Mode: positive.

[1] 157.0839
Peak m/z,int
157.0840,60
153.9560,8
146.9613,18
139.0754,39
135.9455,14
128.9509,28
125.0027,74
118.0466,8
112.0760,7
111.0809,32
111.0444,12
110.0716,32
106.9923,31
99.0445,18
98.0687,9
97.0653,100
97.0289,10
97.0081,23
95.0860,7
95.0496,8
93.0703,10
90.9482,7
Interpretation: Tentative composition C6H14NaO3+. The call may need more than this one scan. RT = 0.9 min

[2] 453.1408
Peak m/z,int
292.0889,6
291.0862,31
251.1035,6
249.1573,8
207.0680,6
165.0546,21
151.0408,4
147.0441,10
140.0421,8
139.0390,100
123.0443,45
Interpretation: [M+H]+ of C21H24O11; a weak lead is Catechin 7-O-glucopyranoside, OCC1OC(Oc2cc(O)c3c(c2)OC(c2ccc(O)c(O)c2)C(O)C3)C(O)C(O)C1O or something close to it. Estimated probability 0.50. RT = 0.9 min.
Ranked candidates for C21H24O11 [M+H]+: Catechin 7-O-glucopyranoside, OCC1OC(Oc2cc(O)c3c(c2)OC(c2ccc(O)c(O)c2)C(O)C3)C(O)C(O)C1O (0.50) | Catechin-5-O-glucoside, OCC1OC(Oc2cc(O)cc3c2CC(O)C(c2ccc(O)c(O)c2)O3)C(O)C(O)C1O (0.17) | Catechin 4'-O-glucopyranoside, OCC1OC(Oc2ccc(C3Oc4cc(O)cc(O)c4CC3O)cc2O)C(O)C(O)C1O (0.07) | Catechin 3'-glucoside, OCC1OC(Oc2cc(C3Oc4cc(O)cc(O)c4CC3O)ccc2O)C(O)C(O)C1O (0.05) | none of these (0.21)
Annotated peaks: m/z 291.0862 C15H15O6+ loss of C6H10O5 | m/z 165.0546 C9H9O3+ | m/z 147.0441 C9H7O2+ | m/z 139.0390 C7H7O3+ | m/z 123.0443 C7H7O2+

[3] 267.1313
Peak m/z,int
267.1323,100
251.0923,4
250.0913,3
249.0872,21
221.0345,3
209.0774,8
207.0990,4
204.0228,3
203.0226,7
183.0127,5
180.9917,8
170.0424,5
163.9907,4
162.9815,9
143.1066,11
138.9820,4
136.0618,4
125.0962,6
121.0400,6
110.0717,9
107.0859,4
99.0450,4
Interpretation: The ion is C11H20N2NaO4+. Another ion of the same compound would help confirm this. RT = 0.9 min

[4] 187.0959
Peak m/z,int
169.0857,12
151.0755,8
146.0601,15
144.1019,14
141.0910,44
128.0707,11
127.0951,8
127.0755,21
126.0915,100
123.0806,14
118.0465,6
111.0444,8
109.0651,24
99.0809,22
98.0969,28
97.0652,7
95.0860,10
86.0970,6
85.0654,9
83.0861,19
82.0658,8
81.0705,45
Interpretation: C9H15O4+; most likely C9H14O4 as [M+H]+. No structure assigned. Estimated probability 0.75. RT = 0.9 min.
Annotated peaks: m/z 169.0857 C9H13O3+ loss of H2O | m/z 151.0755 C9H11O2+ loss of 2 H2O | m/z 141.0910 C8H13O2+ loss of CH2O2 | m/z 127.0755 C7H11O2+ loss of C2H4O2 | m/z 111.0444 C6H7O2+ loss of C3H8O2 | m/z 109.0651 C7H9O+ loss of C2H6O3 | m/z 99.0809 C6H11O+ loss of C3H4O3 | m/z 97.0652 C6H9O+ loss of C3H6O3 | m/z 95.0860 C7H11+ loss of C2H4O4 | m/z 85.0654 C5H9O+ loss of C4H6O3 | m/z 83.0861 C6H11+ loss of C3H4O4 | m/z 81.0705 C6H9+ loss of C3H6O4

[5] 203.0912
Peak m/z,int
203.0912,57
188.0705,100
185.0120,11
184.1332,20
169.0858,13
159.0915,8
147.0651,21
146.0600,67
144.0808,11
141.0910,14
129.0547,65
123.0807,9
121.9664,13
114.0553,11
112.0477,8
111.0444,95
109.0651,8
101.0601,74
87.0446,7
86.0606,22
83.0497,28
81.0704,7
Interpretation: Tentative composition C9H15O5+. RT = 0.9 min

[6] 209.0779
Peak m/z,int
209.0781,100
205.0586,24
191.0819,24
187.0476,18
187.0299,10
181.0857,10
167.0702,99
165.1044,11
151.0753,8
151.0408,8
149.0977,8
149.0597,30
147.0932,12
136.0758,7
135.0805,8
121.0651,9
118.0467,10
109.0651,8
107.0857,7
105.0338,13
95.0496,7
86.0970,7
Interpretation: Small ions: 109.0651 C7H9O+, 107.0857 C8H11+, 95.0496 C6H7O+. RT = 0.9 min

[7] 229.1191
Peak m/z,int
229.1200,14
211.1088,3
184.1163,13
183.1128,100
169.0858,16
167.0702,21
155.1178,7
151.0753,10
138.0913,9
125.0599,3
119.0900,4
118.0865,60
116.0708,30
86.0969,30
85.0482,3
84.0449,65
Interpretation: C10H17N2O4+; most likely C10H16N2O4 as [M+H]+. No structure assigned. Likely class: Carboxylic acids and derivatives. This scan alone may not settle the call. Estimated probability 0.81. RT = 0.9 min.
Annotated peaks: m/z 229.1200 precursor | m/z 183.1128 C9H15N2O2+ loss of CH2O2 | m/z 169.0858 C9H13O3+ loss of CH4N2O | m/z 167.0702 C9H11O3+ loss of CH6N2O | m/z 155.1178 C8H15N2O+ loss of C2H2O3 | m/z 151.0753 C9H11O2+ loss of CH6N2O2 | m/z 138.0913 C8H12NO+ loss of C2H5NO3 | m/z 118.0865 C5H12NO2+ loss of C5H5NO2 | m/z 116.0708 C5H10NO2+ loss of C5H7NO2 | m/z 86.0969 C5H12N+ loss of C5H5NO4 | m/z 84.0449 C4H6NO+ loss of C6H11NO3

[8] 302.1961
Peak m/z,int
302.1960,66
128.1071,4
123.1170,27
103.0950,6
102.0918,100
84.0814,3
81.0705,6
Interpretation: Tentatively CC1(C)CC(OC(=O)CCC(=O)O)CC(C)(C)N1CCO (C15H27NO5, [M+H]+). Estimated probability 0.66. RT = 0.9 min.
Ranked candidates for C15H27NO5 [M+H]+: CC1(C)CC(OC(=O)CCC(=O)O)CC(C)(C)N1CCO (0.66) | CC1(C)CC(O)CC(C)(C)N1CCOC(=O)CCC(=O)O (0.05) | CCON1C(C)(C)CC(OC(=O)CCC(=O)O)CC1(C)C (0.04) | CC(O)N1C(C)(C)CC(OC(=O)CCC(=O)O)CC1(C)C (0.03) | none of these (0.22)
Annotated peaks: m/z 302.1960 precursor | m/z 123.1170 C9H15+ loss of C6H13NO5 | m/z 102.0918 C5H12NO+ | m/z 81.0705 C6H9+

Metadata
Listed for the study as a whole: Homo sapiens, environmental samples
Acquired on: Orbitrap (Q-Exactive)
Study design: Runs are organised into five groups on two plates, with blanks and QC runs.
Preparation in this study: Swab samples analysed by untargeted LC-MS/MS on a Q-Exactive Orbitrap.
Sample metadata: material: swab
MassIVE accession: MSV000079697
